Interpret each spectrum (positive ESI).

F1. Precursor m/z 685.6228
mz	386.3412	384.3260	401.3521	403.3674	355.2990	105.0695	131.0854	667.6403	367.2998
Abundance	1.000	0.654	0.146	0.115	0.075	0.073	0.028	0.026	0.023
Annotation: Best ion formula, uncertain: C44H81N2O3+. Retention 33.5 min.
Chance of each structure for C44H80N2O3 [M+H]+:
  0.15 CCCCCCCCCCCCCCCCCC(=O)NCc1cccc(CNC(=O)CCCCCCCCCCC(O)CCCCCC)c1
  0.04 CCCCCCCCCCCCCCCCCC(=O)NCc1ccc(CNC(=O)CCCCCCCCCCC(O)CCCCCC)cc1 (in silico)
  0.81 not listed

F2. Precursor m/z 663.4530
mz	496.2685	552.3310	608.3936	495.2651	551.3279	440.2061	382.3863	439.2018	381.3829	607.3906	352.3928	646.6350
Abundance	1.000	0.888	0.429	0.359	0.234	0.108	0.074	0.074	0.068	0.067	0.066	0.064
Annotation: The ion is C42H64O4P+. Retention 33.6 min.

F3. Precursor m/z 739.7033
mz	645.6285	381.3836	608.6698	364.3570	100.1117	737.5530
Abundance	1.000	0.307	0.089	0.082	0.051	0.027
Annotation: Small ions: 100.1117 C6H14N+. Tentative formulas, best first: C49H91N2O2+ (90% of fragment height). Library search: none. Retention 33.6 min.

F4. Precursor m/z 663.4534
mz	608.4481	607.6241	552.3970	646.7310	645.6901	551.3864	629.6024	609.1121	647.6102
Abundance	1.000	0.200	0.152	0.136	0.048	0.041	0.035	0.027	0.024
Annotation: The ion is C42H64O4P+. A better scan would help confirm this. Some main peaks are unassigned, so the spectrum may be mixed. Retention 33.5 min.

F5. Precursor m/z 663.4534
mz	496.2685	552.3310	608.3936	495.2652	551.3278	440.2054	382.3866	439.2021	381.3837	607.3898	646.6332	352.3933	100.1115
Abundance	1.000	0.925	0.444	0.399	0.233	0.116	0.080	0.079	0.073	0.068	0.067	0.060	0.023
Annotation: The ion is C42H64O4P+. Retention 33.8 min.

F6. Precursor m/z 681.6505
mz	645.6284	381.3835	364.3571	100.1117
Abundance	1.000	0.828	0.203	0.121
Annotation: Precursor loses 2 H2O to 645.6284. Tentatively CCCCCCC(O)CCCCCCCCCCC(=O)NCCCCCCNC(=O)CCCCCCCCCCC(O)CCCCCC or a related isomer (C42H84N2O4, [M+H]+). Likely class: Fatty Acyls. Retention 33.7 min.
Chance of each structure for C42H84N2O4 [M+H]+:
  0.58 CCCCCCC(O)CCCCCCCCCCC(=O)NCCCCCCNC(=O)CCCCCCCCCCC(O)CCCCCC
  0.42 not listed

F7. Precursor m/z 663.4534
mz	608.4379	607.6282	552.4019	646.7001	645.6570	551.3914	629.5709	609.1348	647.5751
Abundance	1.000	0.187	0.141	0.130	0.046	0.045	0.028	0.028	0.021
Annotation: The ion is C42H64O4P+. A better scan would help confirm this. Retention 33.8 min.

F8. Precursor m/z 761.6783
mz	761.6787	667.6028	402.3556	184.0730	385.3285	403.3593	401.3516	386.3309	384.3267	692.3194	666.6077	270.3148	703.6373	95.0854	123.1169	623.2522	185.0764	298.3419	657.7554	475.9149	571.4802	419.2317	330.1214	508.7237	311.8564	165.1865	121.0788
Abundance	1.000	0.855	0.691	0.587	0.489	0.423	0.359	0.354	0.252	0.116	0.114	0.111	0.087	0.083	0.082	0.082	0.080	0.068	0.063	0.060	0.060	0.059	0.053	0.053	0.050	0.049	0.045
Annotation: Small ions: 123.1169 C9H15+, 95.0854 C7H11+. No confident formula. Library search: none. Retention 33.5 min.

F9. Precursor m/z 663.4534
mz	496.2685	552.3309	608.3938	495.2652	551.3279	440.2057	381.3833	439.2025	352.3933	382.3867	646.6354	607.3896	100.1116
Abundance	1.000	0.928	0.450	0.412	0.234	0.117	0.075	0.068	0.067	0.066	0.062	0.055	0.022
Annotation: The ion is C42H64O4P+. Retention 33.5 min.

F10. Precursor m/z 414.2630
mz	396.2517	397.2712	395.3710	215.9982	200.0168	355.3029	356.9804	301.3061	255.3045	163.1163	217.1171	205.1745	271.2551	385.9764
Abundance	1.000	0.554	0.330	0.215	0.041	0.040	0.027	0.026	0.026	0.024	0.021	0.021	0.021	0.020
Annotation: Precursor loses H2O to 396.2517. The ion is C25H36NO4+. A better scan would help confirm this. Retention 33.7 min.

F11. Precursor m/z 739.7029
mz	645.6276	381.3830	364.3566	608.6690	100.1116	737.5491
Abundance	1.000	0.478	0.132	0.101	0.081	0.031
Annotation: Small ions: 100.1116 C6H14N+. Tentative formulas, best first: C49H91N2O2+ (90% of fragment height). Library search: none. Retention 33.8 min.

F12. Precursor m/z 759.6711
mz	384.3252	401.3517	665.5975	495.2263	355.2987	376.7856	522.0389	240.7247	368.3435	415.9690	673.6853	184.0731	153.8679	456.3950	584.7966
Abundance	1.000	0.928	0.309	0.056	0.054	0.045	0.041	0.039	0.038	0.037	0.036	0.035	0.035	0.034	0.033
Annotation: Tentative formulas, best first: C44H92N2O5P+ (67% of fragment height). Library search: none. Retention 33.6 min.

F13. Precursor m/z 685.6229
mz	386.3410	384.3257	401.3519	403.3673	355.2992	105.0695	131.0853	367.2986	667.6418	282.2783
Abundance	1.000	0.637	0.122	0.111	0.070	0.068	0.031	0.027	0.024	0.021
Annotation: Best ion formula, uncertain: C44H81N2O3+. Retention 33.7 min.
Chance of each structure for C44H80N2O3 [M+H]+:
  0.15 CCCCCCCCCCCCCCCCCC(=O)NCc1cccc(CNC(=O)CCCCCCCCCCC(O)CCCCCC)c1
  0.04 CCCCCCCCCCCCCCCCCC(=O)NCc1ccc(CNC(=O)CCCCCCCCCCC(O)CCCCCC)cc1 (in silico)
  0.81 not listed

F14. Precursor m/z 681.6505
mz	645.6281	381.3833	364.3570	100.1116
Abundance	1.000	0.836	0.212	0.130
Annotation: Precursor loses 2 H2O to 645.6281. Tentatively CCCCCCC(O)CCCCCCCCCCC(=O)NCCCCCCNC(=O)CCCCCCCCCCC(O)CCCCCC or a related isomer (C42H84N2O4, [M+H]+). Likely class: Fatty Acyls. Retention 33.5 min.
Chance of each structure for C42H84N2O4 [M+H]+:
  0.58 CCCCCCC(O)CCCCCCCCCCC(=O)NCCCCCCNC(=O)CCCCCCCCCCC(O)CCCCCC
  0.42 not listed

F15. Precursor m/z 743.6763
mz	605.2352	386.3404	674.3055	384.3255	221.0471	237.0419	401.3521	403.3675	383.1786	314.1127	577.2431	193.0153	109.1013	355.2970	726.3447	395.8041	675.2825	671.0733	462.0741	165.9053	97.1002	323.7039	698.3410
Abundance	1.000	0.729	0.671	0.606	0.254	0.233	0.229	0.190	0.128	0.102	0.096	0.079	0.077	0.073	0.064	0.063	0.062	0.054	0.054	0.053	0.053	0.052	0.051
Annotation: Best ion formula, uncertain: C49H88N2NaO+. A better scan would help confirm this. Retention 33.6 min.

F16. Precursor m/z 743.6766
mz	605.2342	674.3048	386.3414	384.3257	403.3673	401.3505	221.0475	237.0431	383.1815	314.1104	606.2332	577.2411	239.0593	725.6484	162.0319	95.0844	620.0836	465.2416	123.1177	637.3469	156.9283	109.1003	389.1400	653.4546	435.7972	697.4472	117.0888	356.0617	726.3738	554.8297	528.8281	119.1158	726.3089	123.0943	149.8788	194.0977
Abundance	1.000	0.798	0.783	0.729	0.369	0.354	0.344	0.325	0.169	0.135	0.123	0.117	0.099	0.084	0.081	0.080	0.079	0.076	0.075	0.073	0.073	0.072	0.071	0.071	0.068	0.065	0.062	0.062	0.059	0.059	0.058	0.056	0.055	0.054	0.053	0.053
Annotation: Best ion formula, uncertain: C49H88N2NaO+. A better scan would help confirm this. Retention 33.7 min.

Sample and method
Source given for the study: soil microbial community
MS platform: LTQ Orbitrap Velos Pro
This injection: method: LC-MS/MS positive mode, reversed-phase lipidomics; time: 0 min after wet-up; material: arid grassland soil; treatment: dry soil, no rewetting
Study: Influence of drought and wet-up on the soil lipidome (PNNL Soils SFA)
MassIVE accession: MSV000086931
